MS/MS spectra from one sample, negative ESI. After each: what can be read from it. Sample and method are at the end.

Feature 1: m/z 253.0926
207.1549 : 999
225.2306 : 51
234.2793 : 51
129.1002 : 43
Ion formula probably C9H17O8-. Much of the strong signal is not assigned to this ion. It comes off at 22.6 min. Collision energy 35.

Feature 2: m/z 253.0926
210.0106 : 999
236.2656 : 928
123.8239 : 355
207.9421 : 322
Ion formula probably C9H17O8-. A better scan would help confirm this. Much of the strong signal is not assigned to this ion. It comes off at 22.7 min. Collision energy 35.

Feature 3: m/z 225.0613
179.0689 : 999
The ion is C7H13O8-. A better scan would help confirm this. Much of the strong signal is not assigned to this ion. It comes off at 22.8 min. Collision energy 35.

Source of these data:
Listed for the study as a whole: Petroselinum crispum, blank sample
Mass spectrometer: LTQ-FT (Thermo Fisher Scientific)
Sample metadata: treatment: cultivation shelf grown; organism: Petroselinum crispum; cultivar: Paramount; tissue: shoot
Dataset: LC-MS analysis of parsley
